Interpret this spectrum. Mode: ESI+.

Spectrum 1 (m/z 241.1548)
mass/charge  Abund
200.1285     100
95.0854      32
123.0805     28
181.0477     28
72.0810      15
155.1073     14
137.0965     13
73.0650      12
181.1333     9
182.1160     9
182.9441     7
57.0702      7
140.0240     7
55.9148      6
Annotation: Best ion formula, uncertain: C12H21N2O3+. It comes off at 220 s.
Peaks:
  m/z 57.0702 C4H9+ (loss of C8H12N2O3)
  m/z 72.0810 C4H10N+ (loss of C8H11NO3)
  m/z 73.0650 C4H9O+ (loss of C8H12N2O2)
  m/z 95.0854 C7H11+ (loss of C5H10N2O3)
  m/z 123.0805 C8H11O+ (loss of C4H10N2O2)
  m/z 137.0965 C9H13O+ (loss of C3H8N2O2)
  m/z 155.1073 C9H15O2+ (loss of C3H6N2O)
  m/z 181.1333 C10H17N2O+ (loss of C2H4O2)
  m/z 200.1285 C10H18NO3+ (loss of C2H3N)

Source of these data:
Organism: Mus musculus
Acquired on: Q Exactive
Preparation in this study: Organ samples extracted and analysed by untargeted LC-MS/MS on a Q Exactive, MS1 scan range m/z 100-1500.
Run details: material: heart; sex: female
Project: ABX 3D Mouse Plates 22-28
Keywords: 3DMouse
MassIVE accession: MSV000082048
